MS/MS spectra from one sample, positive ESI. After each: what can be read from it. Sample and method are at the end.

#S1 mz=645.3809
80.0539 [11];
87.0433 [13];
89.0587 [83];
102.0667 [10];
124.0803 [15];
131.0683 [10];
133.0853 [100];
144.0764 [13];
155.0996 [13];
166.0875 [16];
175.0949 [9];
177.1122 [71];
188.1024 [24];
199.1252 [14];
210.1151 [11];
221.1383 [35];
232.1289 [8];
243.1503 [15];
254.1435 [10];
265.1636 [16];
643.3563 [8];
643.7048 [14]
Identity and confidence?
Fragments with one fitting formula: 89.0587 C4H9O2+, 87.0433 C4H7O2+. Formula: undetermined. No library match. Retention time: 239 s.

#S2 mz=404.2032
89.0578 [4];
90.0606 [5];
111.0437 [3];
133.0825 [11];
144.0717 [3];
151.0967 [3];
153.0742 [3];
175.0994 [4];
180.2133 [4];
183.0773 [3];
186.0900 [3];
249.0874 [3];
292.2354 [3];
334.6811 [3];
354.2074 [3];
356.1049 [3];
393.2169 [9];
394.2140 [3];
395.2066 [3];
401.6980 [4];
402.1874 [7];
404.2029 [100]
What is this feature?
Best ion formula, uncertain: C20H31NNaO6+. Another ion of the same compound would help confirm this. Retention time: 188 s.

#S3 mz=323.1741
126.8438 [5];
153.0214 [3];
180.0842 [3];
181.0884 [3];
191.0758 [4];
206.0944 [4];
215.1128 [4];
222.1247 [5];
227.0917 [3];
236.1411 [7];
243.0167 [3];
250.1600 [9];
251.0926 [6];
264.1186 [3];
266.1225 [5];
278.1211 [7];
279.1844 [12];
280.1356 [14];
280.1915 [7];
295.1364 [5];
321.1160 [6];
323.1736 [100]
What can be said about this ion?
Best ion formula, uncertain: C20H23N2O2+. Retention time: 174 s.

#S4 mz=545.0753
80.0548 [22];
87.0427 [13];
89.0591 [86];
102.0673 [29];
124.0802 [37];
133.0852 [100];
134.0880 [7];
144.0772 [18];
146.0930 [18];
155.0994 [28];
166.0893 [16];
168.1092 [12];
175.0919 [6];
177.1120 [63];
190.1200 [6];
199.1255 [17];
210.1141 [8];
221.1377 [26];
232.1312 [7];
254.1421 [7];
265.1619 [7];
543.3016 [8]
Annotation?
Fragments with one fitting formula: 89.0591 C4H9O2+. Formula: undetermined. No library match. Retention time: 243 s.

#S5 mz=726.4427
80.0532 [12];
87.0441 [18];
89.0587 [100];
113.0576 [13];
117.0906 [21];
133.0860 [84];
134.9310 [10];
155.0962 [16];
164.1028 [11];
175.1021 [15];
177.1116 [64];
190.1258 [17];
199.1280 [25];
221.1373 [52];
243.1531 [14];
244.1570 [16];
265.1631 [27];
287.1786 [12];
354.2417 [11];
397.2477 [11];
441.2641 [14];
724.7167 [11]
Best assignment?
Fragments with one fitting formula: 89.0587 C4H9O2+, 87.0441 C4H7O2+. Formula: undetermined. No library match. Retention time: 244 s.

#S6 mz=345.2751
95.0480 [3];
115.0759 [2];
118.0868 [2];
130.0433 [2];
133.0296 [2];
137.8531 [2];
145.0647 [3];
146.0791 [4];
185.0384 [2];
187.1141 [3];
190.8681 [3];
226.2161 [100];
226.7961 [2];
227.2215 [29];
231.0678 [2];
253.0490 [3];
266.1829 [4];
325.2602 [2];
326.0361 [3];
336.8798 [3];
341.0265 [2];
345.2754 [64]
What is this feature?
Tentatively CCCCCCCCCCCC(=O)NCCN(CCO)CC(=O)O or a related isomer (C18H36N2O4, [M+H]+). A better scan would help confirm this. Confidence 0.63. Retention time: 274 s.
Peaks: 226.2161: C14H28NO+ (C4H9NO3 lost); 345.2754: C18H37N2O4+ (precursor)
Possible structures for C18H36N2O4 [M+H]+ (probability): CCCCCCCCCCCC(=O)NCCN(CCO)CC(=O)O: 0.63; something else: 0.37

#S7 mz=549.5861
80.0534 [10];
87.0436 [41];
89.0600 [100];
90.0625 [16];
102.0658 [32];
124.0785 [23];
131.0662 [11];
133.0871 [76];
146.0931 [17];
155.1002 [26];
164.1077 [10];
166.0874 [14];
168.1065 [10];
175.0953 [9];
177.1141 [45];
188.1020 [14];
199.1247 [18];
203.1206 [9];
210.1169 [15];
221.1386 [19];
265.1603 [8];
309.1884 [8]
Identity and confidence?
Fragments with one fitting formula: 89.0600 C4H9O2+, 87.0436 C4H7O2+. Formula: undetermined. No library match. Retention time: 245 s.

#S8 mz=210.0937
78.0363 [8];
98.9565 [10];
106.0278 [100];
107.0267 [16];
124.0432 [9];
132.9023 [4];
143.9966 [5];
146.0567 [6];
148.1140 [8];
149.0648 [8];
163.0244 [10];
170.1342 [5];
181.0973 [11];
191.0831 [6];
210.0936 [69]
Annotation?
Formula candidates: C11H16NOS+ (28% of fragment height). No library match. Retention time: 45 s.

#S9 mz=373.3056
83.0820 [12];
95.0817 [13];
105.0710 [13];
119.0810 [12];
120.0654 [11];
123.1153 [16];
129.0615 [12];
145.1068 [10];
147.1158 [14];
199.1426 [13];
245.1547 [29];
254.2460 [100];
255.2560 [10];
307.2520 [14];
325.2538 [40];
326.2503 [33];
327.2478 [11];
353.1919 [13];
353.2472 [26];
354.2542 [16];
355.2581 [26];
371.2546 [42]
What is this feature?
Best ion formula, uncertain: C20H41N2O4+. Retention time: 309 s.

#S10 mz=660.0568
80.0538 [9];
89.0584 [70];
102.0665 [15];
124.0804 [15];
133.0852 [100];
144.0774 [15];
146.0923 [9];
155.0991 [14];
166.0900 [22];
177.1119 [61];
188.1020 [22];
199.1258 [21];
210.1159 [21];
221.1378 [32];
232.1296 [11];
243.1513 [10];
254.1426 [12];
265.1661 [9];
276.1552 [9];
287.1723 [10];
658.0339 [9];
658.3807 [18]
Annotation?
Formula: undetermined. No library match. Retention time: 240 s.

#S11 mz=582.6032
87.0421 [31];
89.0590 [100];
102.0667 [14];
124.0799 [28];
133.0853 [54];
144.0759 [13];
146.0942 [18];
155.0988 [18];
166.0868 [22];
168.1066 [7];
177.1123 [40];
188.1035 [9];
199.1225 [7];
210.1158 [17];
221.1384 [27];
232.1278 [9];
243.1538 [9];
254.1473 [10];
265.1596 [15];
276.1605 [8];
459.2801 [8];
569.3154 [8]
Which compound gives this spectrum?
Fragments with one fitting formula: 166.0868 C9H12NO2+, 144.0759 C5H10N3O2+, 89.0590 C4H9O2+. Formula: undetermined. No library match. Retention time: 246 s.

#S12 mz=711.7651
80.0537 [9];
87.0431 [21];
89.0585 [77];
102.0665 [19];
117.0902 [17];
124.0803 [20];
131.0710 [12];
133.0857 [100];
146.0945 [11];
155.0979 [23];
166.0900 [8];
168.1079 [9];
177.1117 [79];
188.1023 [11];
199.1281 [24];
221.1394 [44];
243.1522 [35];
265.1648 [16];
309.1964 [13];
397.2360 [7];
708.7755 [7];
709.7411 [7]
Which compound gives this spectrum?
Fragments with one fitting formula: 131.0710 C6H11O3+, 89.0585 C4H9O2+, 87.0431 C4H7O2+. Formula: undetermined. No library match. Retention time: 243 s.

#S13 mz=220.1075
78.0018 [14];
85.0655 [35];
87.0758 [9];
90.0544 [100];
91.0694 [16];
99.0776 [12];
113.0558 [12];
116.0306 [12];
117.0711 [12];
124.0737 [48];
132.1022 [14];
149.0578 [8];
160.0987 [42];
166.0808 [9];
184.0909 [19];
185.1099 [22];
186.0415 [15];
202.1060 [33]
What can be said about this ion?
Fragments with one fitting formula: 90.0544 C3H8NO2+, 85.0655 C5H9O+. Formula: undetermined. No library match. Retention time: 57 s.

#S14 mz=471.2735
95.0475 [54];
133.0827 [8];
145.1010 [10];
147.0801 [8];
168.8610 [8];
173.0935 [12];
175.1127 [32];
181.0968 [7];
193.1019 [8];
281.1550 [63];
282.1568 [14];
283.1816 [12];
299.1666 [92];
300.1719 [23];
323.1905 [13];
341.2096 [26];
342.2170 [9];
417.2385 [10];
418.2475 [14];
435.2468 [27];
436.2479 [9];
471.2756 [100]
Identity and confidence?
Fragments with one fitting formula: 145.1010 C11H13+. Formula: undetermined. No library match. Retention time: 259 s.

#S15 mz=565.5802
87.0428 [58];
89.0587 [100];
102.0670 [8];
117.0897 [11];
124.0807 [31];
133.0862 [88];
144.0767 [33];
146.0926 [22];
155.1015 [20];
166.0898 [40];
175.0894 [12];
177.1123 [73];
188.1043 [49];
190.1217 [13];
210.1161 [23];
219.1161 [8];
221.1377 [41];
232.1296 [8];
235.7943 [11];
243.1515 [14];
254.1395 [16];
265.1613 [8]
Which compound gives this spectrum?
Fragments with one fitting formula: 89.0587 C4H9O2+. Formula: undetermined. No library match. Retention time: 244 s.

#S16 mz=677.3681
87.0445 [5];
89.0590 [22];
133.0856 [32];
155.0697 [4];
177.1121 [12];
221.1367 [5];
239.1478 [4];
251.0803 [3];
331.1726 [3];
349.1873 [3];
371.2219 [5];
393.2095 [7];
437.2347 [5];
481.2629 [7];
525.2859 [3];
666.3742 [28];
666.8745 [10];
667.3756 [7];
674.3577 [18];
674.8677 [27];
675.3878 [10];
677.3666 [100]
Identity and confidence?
Best ion formula, uncertain: C31H58NaO14+. Another ion of the same compound would help confirm this. Confidence 0.54. Retention time: 207 s.
Peaks: 87.0445: C4H7O2+; 89.0590: C4H9O2+; 155.0697: C8H11O3+; 221.1367: C10H21O5+; 239.1478: C10H23O6+; 371.2219: C23H31O4+; 525.2859: C22H46NaO12+ (C9H12O2 lost); 677.3666: C31H58NaO14+ (precursor)

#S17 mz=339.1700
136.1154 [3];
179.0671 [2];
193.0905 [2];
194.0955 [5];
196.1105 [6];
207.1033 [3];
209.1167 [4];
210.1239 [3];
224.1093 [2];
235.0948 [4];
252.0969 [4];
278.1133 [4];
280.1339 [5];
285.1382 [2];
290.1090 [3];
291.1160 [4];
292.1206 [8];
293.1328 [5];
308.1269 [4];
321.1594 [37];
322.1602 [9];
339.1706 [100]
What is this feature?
Likely formula C20H22N2O3 ([M+H]+, ion C20H23N2O3+). Confidence 0.83. Retention time: 153 s.
Peaks: 194.0955: C14H12N+ (C6H11NO3 lost); 196.1105: C14H14N+ (C6H9NO3 lost); 209.1167: C12H17O3+ (C8H6N2 lost); 280.1339: C18H18NO2+ (C2H5NO lost); 285.1382: C20H17N2+ (3 H2O lost); 292.1206: C18H16N2O2+•; 308.1269: C19H18NO3+ (CH5N lost); 321.1594: C20H21N2O2+ (H2O lost); 339.1706: C20H23N2O3+ (precursor)

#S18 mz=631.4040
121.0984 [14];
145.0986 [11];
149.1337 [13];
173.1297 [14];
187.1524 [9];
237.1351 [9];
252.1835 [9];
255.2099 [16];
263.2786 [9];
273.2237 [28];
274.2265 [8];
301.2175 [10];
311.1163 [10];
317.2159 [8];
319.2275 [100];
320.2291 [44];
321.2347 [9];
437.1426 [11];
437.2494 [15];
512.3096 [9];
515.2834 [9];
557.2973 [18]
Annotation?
Formula: undetermined. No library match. Retention time: 320 s.

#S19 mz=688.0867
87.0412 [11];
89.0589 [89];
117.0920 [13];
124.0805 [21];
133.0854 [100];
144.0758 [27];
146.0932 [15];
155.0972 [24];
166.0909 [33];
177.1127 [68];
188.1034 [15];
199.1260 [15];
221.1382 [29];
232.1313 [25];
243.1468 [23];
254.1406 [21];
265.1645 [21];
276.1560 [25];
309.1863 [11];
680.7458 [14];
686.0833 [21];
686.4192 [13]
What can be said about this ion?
Fragments with one fitting formula: 144.0758 C5H10N3O2+, 89.0589 C4H9O2+. Formula: undetermined. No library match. Retention time: 242 s.

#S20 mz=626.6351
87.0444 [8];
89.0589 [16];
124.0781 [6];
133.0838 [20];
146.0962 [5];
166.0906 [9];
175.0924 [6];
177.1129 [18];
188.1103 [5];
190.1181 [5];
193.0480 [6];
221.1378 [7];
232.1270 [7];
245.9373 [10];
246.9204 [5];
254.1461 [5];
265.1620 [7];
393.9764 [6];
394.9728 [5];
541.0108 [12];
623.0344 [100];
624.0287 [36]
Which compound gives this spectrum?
Fragments with one fitting formula: 146.0962 C10H12N+, 89.0589 C4H9O2+, 87.0444 C4H7O2+. Formula: undetermined. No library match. Retention time: 249 s.

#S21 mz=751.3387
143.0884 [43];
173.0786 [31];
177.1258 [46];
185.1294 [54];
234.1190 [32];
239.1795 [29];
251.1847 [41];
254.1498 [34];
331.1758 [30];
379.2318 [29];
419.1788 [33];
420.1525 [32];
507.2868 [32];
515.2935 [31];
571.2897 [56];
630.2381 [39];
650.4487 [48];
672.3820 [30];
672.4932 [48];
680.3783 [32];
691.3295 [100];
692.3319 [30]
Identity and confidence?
Formula: undetermined. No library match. Retention time: 339 s.

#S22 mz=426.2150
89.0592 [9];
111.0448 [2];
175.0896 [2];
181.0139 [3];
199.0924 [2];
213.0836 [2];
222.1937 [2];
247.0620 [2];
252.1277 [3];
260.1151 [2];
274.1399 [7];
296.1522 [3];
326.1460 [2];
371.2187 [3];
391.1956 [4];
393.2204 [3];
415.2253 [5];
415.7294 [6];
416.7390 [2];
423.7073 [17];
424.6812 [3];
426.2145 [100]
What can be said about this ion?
Fragments with one fitting formula: 111.0448 C6H7O2+, 89.0592 C4H9O2+. Formula: undetermined. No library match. Retention time: 191 s.

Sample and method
Organism or sample type: Homo sapiens
Mass spectrometer: maXis
Study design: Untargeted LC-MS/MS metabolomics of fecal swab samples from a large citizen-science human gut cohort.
Material: feces
Clinical group: healthy
Extract: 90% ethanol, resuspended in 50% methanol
Study: AmericanGut3K dataset
Accession: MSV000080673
